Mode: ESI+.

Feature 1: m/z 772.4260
**INTENSE (30-100%)** 86.096 [C5H12N+] 127.086 [C6H11N2O+] 155.082 [C7H11N2O2+] 183.149 [C10H19N2O+] 211.144 [C11H19N2O2+] 217.134 [C13H17N2O+] 358.198 471.283
**MODERATE (10-30%)** 120.081 [C8H10N+] 199.109 [C9H15N2O3+] 200.140 [C9H18N3O2+] 245.129 [C14H17N2O2+] 261.146 324.228 [C17H30N3O3+] 360.192 625.370
**FAINT (0-10%)** 110.071 [C5H8N3+] 195.150 [C11H19N2O+] 227.103 233.129 [C13H17N2O2+] 243.135 263.139 [C14H19N2O3+] 274.158 [C20H20N+] 284.141 302.150 [C16H20N3O3+] 370.213 [C21H28N3O3+] 436.762 602.325 [C35H44N3O6+ (loss of C3H14N4O4)]
Assignment: Ion formula probably C38H58N7O10+. tR 3.0 min.

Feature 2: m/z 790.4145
**INTENSE (30-100%)** 120.081 [C8H10N+] 155.082 [C7H11N2O2+] 229.155 [C11H21N2O3+] 383.229 790.414 [precursor]
**MODERATE (10-30%)** 127.087 [C6H11N2O+] 136.076 [C8H10NO+] 217.134 [C13H17N2O+] 233.129 [C13H17N2O2+] 261.123 [C14H17N2O3+] 286.176 [C13H24N3O4+] 530.298 [C27H40N5O6+]
**FAINT (0-10%)** 183.149 [C10H19N2O+] 245.129 [C14H17N2O2+] 252.135 [C12H18N3O3+] 270.146 337.223 390.182 [C23H24N3O3+] 408.192
Assignment: [M+H]+ of C41H55N7O9; probably CCC(C)C(NC(=O)C1CCCN1C(=O)CNC(=O)C1CCCN1C(=O)C(Cc1ccccc1)NC(=O)C1CCCN1C(=O)C(N)Cc1ccc(O)cc1)C(=O)O or a near isomer. tR 3.0 min.
Possible structures for C41H55N7O9 [M+H]+ (probability): CCC(C)C(NC(=O)C1CCCN1C(=O)CNC(=O)C1CCCN1C(=O)C(Cc1ccccc1)NC(=O)C1CCCN1C(=O)C(N)Cc1ccc(O)cc1)C(=O)O (0.72); none of these (0.28)

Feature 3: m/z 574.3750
**INTENSE (30-100%)** 110.071 [C5H8N3+] 166.061 [C7H8N3O2+] 251.150 [C12H19N4O2+] 364.235 [C18H30N5O3+]
**MODERATE (10-30%)** 86.097 [C5H12N+] 178.134 [C10H16N3+] 211.145 [C11H19N2O2+] 223.156 [C11H19N4O+] 234.124 [C12H16N3O2+] 261.135 [C13H17N4O2+] 376.198 [C18H26N5O4+ (loss of C11H22N2O)] 574.376 [precursor]
**FAINT (0-10%)** 183.149 [C10H19N2O+] 233.140 [C12H17N4O+] 279.145 [C13H19N4O3+] 319.212 324.228 [C17H30N3O3+] 346.224 [C18H28N5O2+] 432.296 [C23H38N5O3+ (loss of C6H10N2O2)] 461.287 [C23H37N6O4+ (loss of C6H11NO)] 546.377 [C28H48N7O4+ (loss of CO)]
Assignment: C29H48N7O5+; most likely C29H47N7O5 as [M+H]+. No structure assigned. Likely class: Carboxylic acids and derivatives. tR 3.2 min.

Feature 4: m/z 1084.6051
**INTENSE (30-100%)** 169.134 [C9H17N2O+] 197.129 [C10H17N2O2+] 263.139 [C14H19N2O3+] 360.192
**MODERATE (10-30%)** 230.114 [C9H16N3O4+] 296.197 [C15H26N3O3+] 707.412 725.419
**FAINT (0-10%)** 101.071 [C4H9N2O+] 126.055 [C6H8NO2+] 195.113 [C10H15N2O2+] 212.103 [C9H14N3O3+] 213.087 [C9H13N2O4+] 280.165 [C14H22N3O3+] 298.176 [C14H24N3O4+] 331.161 395.267 397.245 459.263
Assignment: Tentatively CC(C)C(NC(=O)C(NC(=O)C1CCCN1C(=O)C(NC(=O)C(CCC(N)=O)NC(=O)C(N)C(C)O)C(C)O)C(C)C)C(=O)NC(C(=O)N1CCCC1C(=O)N1CCCC1C(=O)NC(Cc1ccccc1)C(=O)O)C(C)C or a related isomer (C52H81N11O14, [M+H]+). Likely class: Carboxylic acids and derivatives. tR 3.0 min.
Possible structures for C52H81N11O14 [M+H]+ (probability): CC(C)C(NC(=O)C(NC(=O)C1CCCN1C(=O)C(NC(=O)C(CCC(N)=O)NC(=O)C(N)C(C)O)C(C)O)C(C)C)C(=O)NC(C(=O)N1CCCC1C(=O)N1CCCC1C(=O)NC(Cc1ccccc1)C(=O)O)C(C)C (0.35); none of these (0.65)

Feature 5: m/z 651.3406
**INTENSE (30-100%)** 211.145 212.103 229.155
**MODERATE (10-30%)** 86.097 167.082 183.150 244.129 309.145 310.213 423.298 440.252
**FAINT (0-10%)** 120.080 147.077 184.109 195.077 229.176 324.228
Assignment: By mass alone: 167.082 C8H11N2O2+, 120.080 C8H10N+, 86.097 C5H12N+. No formula scored well. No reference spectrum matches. tR 3.0 min.

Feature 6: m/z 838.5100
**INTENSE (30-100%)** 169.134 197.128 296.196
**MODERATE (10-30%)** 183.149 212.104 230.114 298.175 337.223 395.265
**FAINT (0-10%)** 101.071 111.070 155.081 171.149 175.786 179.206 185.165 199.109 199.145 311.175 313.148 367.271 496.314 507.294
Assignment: By mass alone: 169.134 C9H17N2O+, 101.071 C4H9N2O+. No formula scored well. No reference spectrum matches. tR 3.1 min.

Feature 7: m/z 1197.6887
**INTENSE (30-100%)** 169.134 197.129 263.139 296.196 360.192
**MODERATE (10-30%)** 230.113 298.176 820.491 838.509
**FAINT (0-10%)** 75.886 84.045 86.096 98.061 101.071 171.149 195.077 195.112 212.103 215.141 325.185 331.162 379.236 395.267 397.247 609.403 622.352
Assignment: By mass alone: 169.134 C9H17N2O+, 101.071 C4H9N2O+, 98.061 C5H8NO+, 86.096 C5H12N+, 84.045 C4H6NO+. No formula scored well. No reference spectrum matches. tR 3.1 min.

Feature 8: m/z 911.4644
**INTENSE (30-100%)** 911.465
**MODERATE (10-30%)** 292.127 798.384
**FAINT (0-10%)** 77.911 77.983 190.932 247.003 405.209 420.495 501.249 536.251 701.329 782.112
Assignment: Tentatively CCC(C)C(NC(=O)C1CCCN1C(=O)CNC(=O)C1CCCN1C(=O)C(Cc1ccccc1)NC(=O)C1CCCN1C(=O)C(Cc1ccc(O)cc1)NC(=O)C(N)C(C)C)C(=O)O or a related isomer (C46H64N8O10, [M+Na]+). Likely class: Carboxylic acids and derivatives. tR 3.1 min.
Possible structures for C46H64N8O10 [M+Na]+ (probability): CCC(C)C(NC(=O)C1CCCN1C(=O)CNC(=O)C1CCCN1C(=O)C(Cc1ccccc1)NC(=O)C1CCCN1C(=O)C(Cc1ccc(O)cc1)NC(=O)C(N)C(C)C)C(=O)O (0.54); none of these (0.46)

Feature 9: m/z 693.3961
**INTENSE (30-100%)** 580.309 [C29H43N5NaO6+ (loss of C6H11NO)] 693.394 [precursor]
**MODERATE (10-30%)** 433.243
**FAINT (0-10%)** 168.016 336.189
Assignment: C35H54N6NaO7+; most likely C35H54N6O7 as [M+Na]+. No structure assigned. Likely class: Polypeptides. A better scan would help confirm this. tR 3.1 min.
Possible structures for C35H54N6O7 [M+Na]+ (probability): CC(C)CC(NC(=O)C(Cc1ccccc1)NC(=O)C1CCCN1C(=O)C1CCCN1C(=O)C(NC(=O)C(N)C(C)C)C(C)C)C(=O)O (0.36); CCC(C)C(NC(=O)C(Cc1ccccc1)NC(=O)C1CCCN1C(=O)C1CCCN1C(=O)C(NC(=O)C(N)C(C)C)C(C)C)C(=O)O (in silico) (0.04); none of these (0.60)

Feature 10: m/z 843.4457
**INTENSE (30-100%)** 129.102 [C6H13N2O+] 226.155 [C11H20N3O2+] 843.443 [precursor]
**MODERATE (10-30%)** 217.135 [C13H17N2O+] 260.197 [C12H26N3O3+] 357.252 [C18H29N8+]
**FAINT (0-10%)** 102.036 [C4H8NS+] 110.072 [C5H8N3+] 340.130 454.764
Assignment: Ion formula probably C41H63N8O9S+. tR 3.1 min.

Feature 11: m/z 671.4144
**INTENSE (30-100%)** 473.276 [C25H37N4O5+ (loss of C10H18N2O2)]
**MODERATE (10-30%)** 120.081 [C8H10N+] 217.134 [C13H17N2O+] 245.129 [C14H17N2O2+] 279.170 [C15H23N2O3+] 376.224 [C20H30N3O4+]
**FAINT (0-10%)** 98.060 [C5H8NO+] 126.055 [C6H8NO2+] 171.149 [C9H19N2O+] 195.113 [C10H15N2O2+] 263.139 [C14H19N2O3+] 360.192 [C19H26N3O4+]
Assignment: Tentatively CC(C)CC(NC(=O)C(Cc1ccccc1)NC(=O)C1CCCN1C(=O)C1CCCN1C(=O)C(NC(=O)C(N)C(C)C)C(C)C)C(=O)O or a related isomer (C35H54N6O7, [M+H]+). Likely class: Polypeptides. tR 3.1 min.
Possible structures for C35H54N6O7 [M+H]+ (probability): CC(C)CC(NC(=O)C(Cc1ccccc1)NC(=O)C1CCCN1C(=O)C1CCCN1C(=O)C(NC(=O)C(N)C(C)C)C(C)C)C(=O)O (0.56); CCC(C)C(NC(=O)C(Cc1ccccc1)NC(=O)C1CCCN1C(=O)C1CCCN1C(=O)C(NC(=O)C(N)C(C)C)C(C)C)C(=O)O (in silico) (0.05); none of these (0.39)

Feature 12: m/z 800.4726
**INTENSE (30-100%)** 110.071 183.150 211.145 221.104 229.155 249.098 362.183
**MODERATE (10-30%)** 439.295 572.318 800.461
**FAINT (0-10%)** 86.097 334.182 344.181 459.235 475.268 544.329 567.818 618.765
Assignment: Ion formula probably C40H63N8O9+. What was isolated is the M+1 isotope of that ion. tR 3.2 min.

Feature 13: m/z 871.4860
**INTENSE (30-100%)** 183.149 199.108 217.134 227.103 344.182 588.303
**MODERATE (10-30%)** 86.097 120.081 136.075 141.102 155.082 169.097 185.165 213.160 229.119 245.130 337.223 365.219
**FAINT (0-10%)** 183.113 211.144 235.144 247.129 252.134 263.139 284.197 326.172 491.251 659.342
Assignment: By mass alone: 169.097 C8H13N2O2+, 155.082 C7H11N2O2+, 141.102 C7H13N2O+, 120.081 C8H10N+, 86.097 C5H12N+. Often a marker: 120.081 (phenylalanine immonium), 86.097 (leucine or isoleucine immonium); isomers are possible. No formula scored well. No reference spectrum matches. tR 3.0 min.

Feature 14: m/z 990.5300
**INTENSE (30-100%)** 155.082 [C7H11N2O2+] 183.149 [C10H19N2O+] 217.134 [C13H17N2O+] 337.224 [C17H29N4O3+] 365.216 [C17H33O8+] 484.278
**MODERATE (10-30%)** 127.087 [C6H11N2O+] 136.076 [C8H10NO+] 211.144 [C11H19N2O2+] 235.144 [C13H19N2O2+] 240.171 [C12H22N3O2+] 245.129 [C14H17N2O2+] 252.134 [C12H18N3O3+] 263.139 [C14H19N2O3+] 330.203
**FAINT (0-10%)** 86.097 [C5H12N+] 268.164 [C9H18N9O+] 387.226 593.738 728.389 795.205
Assignment: C50H72N9O12+; most likely C50H71N9O12 as [M+H]+. No structure assigned. tR 2.9 min.

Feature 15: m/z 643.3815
**INTENSE (30-100%)** 217.134 [C13H17N2O+] 229.155 [C11H21N2O3+]
**MODERATE (10-30%)** 127.087 [C6H11N2O+] 155.082 [C7H11N2O2+] 268.165 [C13H22N3O3+] 274.155 [C15H20N3O2+] 387.240 [C21H31N4O3+] 415.236 [C24H33NO5+•] 643.384 [precursor]
**FAINT (0-10%)** 86.096 [C5H12N+] 115.087 [C5H11N2O+] 120.081 [C8H10N+] 183.150 [C10H19N2O+] 245.129 [C14H17N2O2+] 273.159 302.150 [C16H20N3O3+]
Assignment: Tentatively CCC(C)C(NC(=O)C1CCCN1C(=O)C(Cc1ccccc1)NC(=O)C1CCCN1C(=O)CN)C(=O)NC(CC(C)C)C(=O)O or a related isomer (C33H50N6O7, [M+H]+). Likely class: Polypeptides. tR 3.1 min.

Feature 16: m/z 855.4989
**INTENSE (30-100%)** 263.139 [C14H19N2O3+] 298.176 [C14H24N3O4+] 360.192
**MODERATE (10-30%)** 169.134 [C9H17N2O+] 197.129 [C10H17N2O2+] 199.108 [C9H15N2O3+] 296.197 [C15H26N3O3+] 397.245 496.313
**FAINT (0-10%)** 98.060 [C5H8NO+] 126.055 [C6H8NO2+] 171.113 [C8H15N2O2+] 171.149 [C9H19N2O+] 199.144 [C10H19N2O2+] 280.165 [C14H22N3O3+] 369.251 379.234 468.319 478.302
Assignment: Tentatively CC(C)C(NC(=O)C(NC(=O)C1CCCN1C(=O)C(N)C(C)O)C(C)C)C(=O)NC(C(=O)N1CCCC1C(=O)N1CCCC1C(=O)NC(Cc1ccccc1)C(=O)O)C(C)C or a related isomer (C43H66N8O10, [M+H]+). tR 3.0 min.
Possible structures for C43H66N8O10 [M+H]+ (probability): CC(C)C(NC(=O)C(NC(=O)C1CCCN1C(=O)C(N)C(C)O)C(C)C)C(=O)NC(C(=O)N1CCCC1C(=O)N1CCCC1C(=O)NC(Cc1ccccc1)C(=O)O)C(C)C (0.64); none of these (0.36)

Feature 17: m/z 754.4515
**INTENSE (30-100%)** 169.134 [C9H17N2O+] 197.129 [C10H17N2O2+] 263.139 [C14H19N2O3+] 296.196 [C15H26N3O3+] 360.192
**FAINT (0-10%)** 98.060 [C5H8NO+] 126.055 [C6H8NO2+] 195.113 [C10H15N2O2+] 367.271 395.265 754.452 [precursor]
Assignment: C39H60N7O8+; most likely C39H59N7O8 as [M+H]+. No structure assigned. Likely class: Polypeptides. tR 3.0 min.
Possible structures for C39H59N7O8 [M+H]+ (probability): CC(C)C(N)C(=O)N1CCCC1C(=O)NC(C(=O)NC(C(=O)N1CCCC1C(=O)N1CCCC1C(=O)NC(Cc1ccccc1)C(=O)O)C(C)C)C(C)C (in silico) (0.12); none of these (0.88)

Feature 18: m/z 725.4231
**INTENSE (30-100%)** 169.134 [C9H17N2O+] 197.128 [C10H17N2O2+] 296.196
**MODERATE (10-30%)** 171.149 [C9H19N2O+] 199.144 [C10H19N2O2+] 213.087 [C9H13N2O4+] 230.113 [C9H16N3O4+] 298.176 [C14H24N3O4+] 395.265 707.406
**FAINT (0-10%)** 84.044 [C4H6NO+] 101.071 [C4H9N2O+] 119.082 [C4H11N2O2+] 183.113 [C9H15N2O2+] 199.107 [C9H15N2O3+] 212.104 [C9H14N3O3+] 280.167 331.162 367.270 496.312 608.334 624.371 [C29H50N7O8+ (loss of C4H7NO2)] 725.418 [precursor]
Assignment: C33H57N8O10+; most likely C33H56N8O10 as [M+H]+. No structure assigned. Likely class: Carboxylic acids and derivatives. tR 3.0 min.

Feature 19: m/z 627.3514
**INTENSE (30-100%)** 155.082 [C7H11N2O2+] 229.155 [C11H21N2O3+] 383.229 [C18H31N4O5+]
**MODERATE (10-30%)** 127.087 [C6H11N2O+] 217.134 [C13H17N2O+] 245.129 [C14H17N2O2+] 286.176 [C13H24N3O4+] 627.352 [precursor]
**FAINT (0-10%)** 120.081 [C8H10N+] 183.149 [C10H19N2O+] 252.135 [C12H18N3O3+] 270.144 [C12H20N3O4+] 337.223
Assignment: [M+H]+ of C32H46N6O7; probably Isoleucine, L-prolyl-phenylalanyl-prolylglycyl-prolyl-, CCC(C)C(NC(=O)C1CCCN1C(=O)CNC(=O)C1CCCN1C(=O)C(Cc1ccccc1)NC(=O)C1CCCN1)C(=O)O or a near isomer. Likely class: Polypeptides. tR 3.1 min.
Possible structures for C32H46N6O7 [M+H]+ (probability): Isoleucine, L-prolyl-phenylalanyl-prolylglycyl-prolyl-, CCC(C)C(NC(=O)C1CCCN1C(=O)CNC(=O)C1CCCN1C(=O)C(Cc1ccccc1)NC(=O)C1CCCN1)C(=O)O (0.72); CC(C)CC(NC(=O)C1CCCN1C(=O)CNC(=O)C1CCCN1C(=O)C(Cc1ccccc1)NC(=O)C1CCCN1)C(=O)O (in silico) (0.03); none of these (0.25)

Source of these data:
Sample origin: Bacillus subtilis
MS platform: Q Exactive
Medium: LB
Title: Bacilus subtilis fungus interaction II
